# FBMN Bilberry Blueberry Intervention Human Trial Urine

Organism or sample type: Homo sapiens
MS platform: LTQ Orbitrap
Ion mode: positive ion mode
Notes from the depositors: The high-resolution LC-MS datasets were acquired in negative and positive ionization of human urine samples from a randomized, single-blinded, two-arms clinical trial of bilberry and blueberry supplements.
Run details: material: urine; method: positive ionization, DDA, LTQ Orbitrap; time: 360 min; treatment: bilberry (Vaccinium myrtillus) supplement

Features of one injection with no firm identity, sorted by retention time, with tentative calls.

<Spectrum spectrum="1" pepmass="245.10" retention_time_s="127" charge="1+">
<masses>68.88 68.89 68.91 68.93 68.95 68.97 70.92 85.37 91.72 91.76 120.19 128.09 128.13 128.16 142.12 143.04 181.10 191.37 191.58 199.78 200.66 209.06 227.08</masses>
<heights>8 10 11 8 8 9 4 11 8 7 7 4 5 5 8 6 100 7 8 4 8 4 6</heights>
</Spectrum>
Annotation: C10H17N2O3S+; most likely C10H16N2O3S as [M+H]+. No structure assigned. A better scan would help confirm this.
Ranked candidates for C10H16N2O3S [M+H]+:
  Cyclo(L-Pro-OMet), C[S+]([O-])CCC1NC(=O)C2CCCN2C1=O (10%)
  none of these (90%)

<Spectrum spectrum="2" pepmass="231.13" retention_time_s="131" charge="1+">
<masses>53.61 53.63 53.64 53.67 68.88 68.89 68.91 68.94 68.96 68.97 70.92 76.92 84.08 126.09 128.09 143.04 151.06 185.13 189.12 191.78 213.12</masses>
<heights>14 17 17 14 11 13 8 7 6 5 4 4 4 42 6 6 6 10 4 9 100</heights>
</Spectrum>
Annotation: The ion is C10H19N2O4+. A better scan would help confirm this.

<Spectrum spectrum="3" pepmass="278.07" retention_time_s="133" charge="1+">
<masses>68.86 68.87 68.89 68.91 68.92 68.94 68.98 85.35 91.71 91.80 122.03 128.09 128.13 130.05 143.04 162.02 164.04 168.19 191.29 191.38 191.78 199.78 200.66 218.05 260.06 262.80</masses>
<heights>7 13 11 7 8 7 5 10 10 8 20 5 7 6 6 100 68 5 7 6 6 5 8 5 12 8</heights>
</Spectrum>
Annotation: Best ion formula, uncertain: C10H16NO6S+. A better scan would help confirm this.
Ranked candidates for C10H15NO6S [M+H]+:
  CC(=O)NC(CSC1CC(=O)OC1CO)C(=O)O (13%)
  none of these (87%)

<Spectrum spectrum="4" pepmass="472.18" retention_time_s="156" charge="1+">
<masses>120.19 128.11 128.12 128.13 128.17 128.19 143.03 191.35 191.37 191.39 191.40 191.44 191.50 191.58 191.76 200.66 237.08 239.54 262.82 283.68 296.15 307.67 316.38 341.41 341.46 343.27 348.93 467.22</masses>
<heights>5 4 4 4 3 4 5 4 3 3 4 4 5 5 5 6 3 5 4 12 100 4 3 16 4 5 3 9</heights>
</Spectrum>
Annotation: Best ion formula, uncertain: C21H30NO11+. A better scan would help confirm this.

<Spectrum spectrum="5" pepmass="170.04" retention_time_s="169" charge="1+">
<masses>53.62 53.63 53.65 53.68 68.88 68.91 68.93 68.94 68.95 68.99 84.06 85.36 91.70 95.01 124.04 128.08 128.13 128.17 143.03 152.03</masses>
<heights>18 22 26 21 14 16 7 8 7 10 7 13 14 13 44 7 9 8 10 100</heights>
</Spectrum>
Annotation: The ion is C7H8NO4+. A better scan would help confirm this.

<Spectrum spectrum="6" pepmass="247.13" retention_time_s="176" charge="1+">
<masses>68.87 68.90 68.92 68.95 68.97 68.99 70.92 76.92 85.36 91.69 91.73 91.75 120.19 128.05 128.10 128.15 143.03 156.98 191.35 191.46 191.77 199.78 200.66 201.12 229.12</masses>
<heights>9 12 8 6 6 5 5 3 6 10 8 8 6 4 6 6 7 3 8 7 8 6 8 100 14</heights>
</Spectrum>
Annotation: C10H19N2O5+; most likely C10H18N2O5 as [M+H]+. No structure assigned. A better scan would help confirm this.

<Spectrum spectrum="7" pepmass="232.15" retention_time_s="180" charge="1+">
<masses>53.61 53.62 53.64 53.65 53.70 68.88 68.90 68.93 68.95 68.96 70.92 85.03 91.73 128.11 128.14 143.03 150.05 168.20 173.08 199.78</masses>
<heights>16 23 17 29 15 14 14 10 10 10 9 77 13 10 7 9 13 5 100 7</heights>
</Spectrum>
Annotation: The ion is C11H22NO4+. A better scan would help confirm this.

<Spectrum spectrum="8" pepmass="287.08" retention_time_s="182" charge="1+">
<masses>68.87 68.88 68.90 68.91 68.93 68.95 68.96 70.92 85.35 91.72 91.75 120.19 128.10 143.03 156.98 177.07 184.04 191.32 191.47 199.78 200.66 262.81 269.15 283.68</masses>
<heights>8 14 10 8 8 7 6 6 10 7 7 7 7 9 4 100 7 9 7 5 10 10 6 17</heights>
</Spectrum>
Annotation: Best ion formula, uncertain: C9H21O6P2+. A better scan would help confirm this.
Ranked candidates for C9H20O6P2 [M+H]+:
  CCC1(COP(C)(=O)OC)COP(C)(=O)OC1 (20%)
  none of these (80%)

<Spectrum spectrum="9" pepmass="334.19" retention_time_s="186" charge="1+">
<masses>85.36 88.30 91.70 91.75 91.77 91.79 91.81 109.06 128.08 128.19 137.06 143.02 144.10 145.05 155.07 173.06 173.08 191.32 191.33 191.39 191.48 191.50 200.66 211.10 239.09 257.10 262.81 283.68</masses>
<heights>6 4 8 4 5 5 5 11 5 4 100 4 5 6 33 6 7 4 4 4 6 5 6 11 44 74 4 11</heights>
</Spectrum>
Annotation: Best ion formula, uncertain: C15H28NO7+. A better scan would help confirm this.

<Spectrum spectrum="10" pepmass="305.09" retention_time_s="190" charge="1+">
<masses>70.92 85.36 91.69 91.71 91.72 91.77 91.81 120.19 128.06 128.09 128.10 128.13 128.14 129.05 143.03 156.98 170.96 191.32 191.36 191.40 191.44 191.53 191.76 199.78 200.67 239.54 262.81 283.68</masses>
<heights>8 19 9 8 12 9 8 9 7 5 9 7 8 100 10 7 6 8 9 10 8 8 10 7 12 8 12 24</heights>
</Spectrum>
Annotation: Best ion formula, uncertain: C12H17O9+. This ion alone may not settle the call.

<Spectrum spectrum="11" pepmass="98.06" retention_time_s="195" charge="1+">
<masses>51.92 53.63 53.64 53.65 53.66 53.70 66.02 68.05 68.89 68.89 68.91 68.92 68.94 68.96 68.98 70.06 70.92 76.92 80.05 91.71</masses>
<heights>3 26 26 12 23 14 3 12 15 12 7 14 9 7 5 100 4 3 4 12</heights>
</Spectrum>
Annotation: Best ion formula, uncertain: C5H8NO+. A better scan would help confirm this.

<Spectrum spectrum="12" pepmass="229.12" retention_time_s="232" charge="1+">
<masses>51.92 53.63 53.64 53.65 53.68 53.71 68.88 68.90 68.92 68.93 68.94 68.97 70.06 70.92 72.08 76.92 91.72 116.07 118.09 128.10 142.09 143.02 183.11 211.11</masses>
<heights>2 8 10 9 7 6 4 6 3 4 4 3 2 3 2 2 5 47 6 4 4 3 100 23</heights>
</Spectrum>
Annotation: The ion is C10H17N2O4+. A better scan would help confirm this.

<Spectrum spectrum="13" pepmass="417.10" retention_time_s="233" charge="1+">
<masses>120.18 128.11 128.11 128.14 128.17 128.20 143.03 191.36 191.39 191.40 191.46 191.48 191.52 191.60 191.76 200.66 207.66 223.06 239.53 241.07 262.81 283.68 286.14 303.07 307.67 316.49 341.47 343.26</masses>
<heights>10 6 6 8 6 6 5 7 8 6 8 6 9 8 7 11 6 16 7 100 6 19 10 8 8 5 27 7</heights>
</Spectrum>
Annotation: Best ion formula, uncertain: C17H21O12+. A better scan would help confirm this.

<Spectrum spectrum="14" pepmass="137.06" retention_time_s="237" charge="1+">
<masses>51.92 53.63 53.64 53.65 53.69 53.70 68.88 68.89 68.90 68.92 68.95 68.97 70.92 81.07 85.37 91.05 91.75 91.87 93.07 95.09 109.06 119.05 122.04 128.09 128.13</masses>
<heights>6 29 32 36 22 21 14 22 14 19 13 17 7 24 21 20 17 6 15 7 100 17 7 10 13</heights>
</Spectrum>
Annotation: Best ion formula, uncertain: C8H9O2+. Possibly formed in the source.

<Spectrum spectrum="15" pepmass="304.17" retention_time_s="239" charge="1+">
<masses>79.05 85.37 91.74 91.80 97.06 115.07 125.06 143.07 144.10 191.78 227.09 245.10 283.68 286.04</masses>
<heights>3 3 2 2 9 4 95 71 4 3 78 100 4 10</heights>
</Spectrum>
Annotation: Best ion formula, uncertain: C14H26NO6+. A better scan would help confirm this.
